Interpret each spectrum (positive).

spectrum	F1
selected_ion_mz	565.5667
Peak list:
282.2778	100 C18H36NO+
310.3105	84 C20H40NO+
327.3362	31 C20H43N2O+
283.2809	25
299.3060	21 C18H39N2O+
311.3130	16
309.3246	15
281.2997	13
563.3706	8
565.5732	7 precursor
300.3105	6
328.3403	6
312.3177	5
181.0848	5
$$$$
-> [M+H]+ of C36H72N2O2; a weak lead is N-[2-(hexadecanoylamino)ethyl]octadecanamide, CCCCCCCCCCCCCCCCCC(=O)NCCNC(=O)CCCCCCCCCCCCCCC or something close to it. Class: Fatty Acyls. It comes off at 11.1 min.
Chance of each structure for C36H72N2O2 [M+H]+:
- N-[2-(hexadecanoylamino)ethyl]octadecanamide, CCCCCCCCCCCCCCCCCC(=O)NCCNC(=O)CCCCCCCCCCCCCCC, p=43%
- not listed, p=57%

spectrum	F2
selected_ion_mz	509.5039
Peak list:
282.2791	100 C18H36NO+
254.2477	99 C16H32NO+
226.2166	35 C14H28NO+
310.3087	25
283.2835	21
299.3072	18 C18H39N2O+
255.2507	15
271.2767	11 C16H35N2O+
253.2652	11 C16H33N2+
327.3360	8 C20H43N2O+
281.2943	8 C18H37N2+
203.0544	6
309.3231	6
284.2897	5
311.3110	5
426.7986	5
256.2589	5
225.2307	5
243.2416	4
227.2200	4
$$$$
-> [M+H]+ of C32H64N2O2; a weak lead is N-[2-(tetradecanoylamino)ethyl]hexadecanamide, CCCCCCCCCCCCCCCC(=O)NCCNC(=O)CCCCCCCCCCCCC or something close to it. Class: Fatty Acyls. It comes off at 11.2 min.
Chance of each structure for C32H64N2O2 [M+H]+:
- N-[2-(tetradecanoylamino)ethyl]hexadecanamide, CCCCCCCCCCCCCCCC(=O)NCCNC(=O)CCCCCCCCCCCCC, p=50%
- not listed, p=50%

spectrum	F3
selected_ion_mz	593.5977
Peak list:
310.3112	100 C20H40NO+
327.3367	22 C20H43N2O+
311.3136	17
309.3272	14 C20H41N2+
593.5978	5 precursor
328.3388	5
$$$$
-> [M+H]+ of C38H76N2O2; probably CCCCCCCCCCCCCCCCCC(=O)NCCNC(=O)CCCCCCCCCCCCCCCCC or a near isomer. Class: Fatty Acyls. It comes off at 11.9 min.
Chance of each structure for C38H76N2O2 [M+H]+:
- CCCCCCCCCCCCCCCCCC(=O)NCCNC(=O)CCCCCCCCCCCCCCCCC, p=75%
- not listed, p=25%

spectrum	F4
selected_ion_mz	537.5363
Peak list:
282.2792	100 C18H36NO+
299.3056	21 C18H39N2O+
283.2828	19
281.2947	15 C18H37N2+
300.3091	6
$$$$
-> [M+H]+ of C34H68N2O2; a weak lead is N-[2-(hexadecanoylamino)ethyl]hexadecanamide, CCCCCCCCCCCCCCCC(=O)NCCNC(=O)CCCCCCCCCCCCCCC or something close to it. It comes off at 12.0 min.
Chance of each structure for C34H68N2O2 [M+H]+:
- N-[2-(hexadecanoylamino)ethyl]hexadecanamide, CCCCCCCCCCCCCCCC(=O)NCCNC(=O)CCCCCCCCCCCCCCC, p=68%
- not listed, p=32%

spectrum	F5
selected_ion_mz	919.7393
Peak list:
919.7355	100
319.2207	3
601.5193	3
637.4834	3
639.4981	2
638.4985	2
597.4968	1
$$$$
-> Tentative composition C57H100NaO7+. It comes off at 13.0 min.

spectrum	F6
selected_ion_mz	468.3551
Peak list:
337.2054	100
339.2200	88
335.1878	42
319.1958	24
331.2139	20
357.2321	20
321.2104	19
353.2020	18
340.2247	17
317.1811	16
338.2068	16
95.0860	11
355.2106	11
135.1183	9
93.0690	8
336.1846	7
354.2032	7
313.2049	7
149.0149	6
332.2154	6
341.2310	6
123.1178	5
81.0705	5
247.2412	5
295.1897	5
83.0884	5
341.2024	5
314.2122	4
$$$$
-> Small ions: 123.1178 C9H15+, 95.0860 C7H11+, 81.0705 C6H9+. It comes off at 13.0 min.

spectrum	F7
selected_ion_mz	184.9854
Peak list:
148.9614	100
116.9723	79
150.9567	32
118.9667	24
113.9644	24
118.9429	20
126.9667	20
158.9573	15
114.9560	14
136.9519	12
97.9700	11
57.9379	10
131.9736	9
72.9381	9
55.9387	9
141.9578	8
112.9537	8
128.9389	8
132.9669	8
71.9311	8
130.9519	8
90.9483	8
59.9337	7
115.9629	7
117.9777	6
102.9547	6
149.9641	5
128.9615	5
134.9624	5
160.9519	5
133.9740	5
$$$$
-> Likely inorganic or metal-containing ion. It comes off at 13.2 min.

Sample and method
Source given for the study: food fermentation metagenome
Mass spectrometer: maXis
Preparation in this study: Standard ethanol extraction; C18 reversed-phase UHPLC; Bruker maXis Impact QTOF, positive mode data-dependent MS/MS.
Run details: method: C18 UHPLC, positive mode, maXis Impact; extract: ethanol; material: tequila Corazon de Agave; beverage type: agave sap
Title: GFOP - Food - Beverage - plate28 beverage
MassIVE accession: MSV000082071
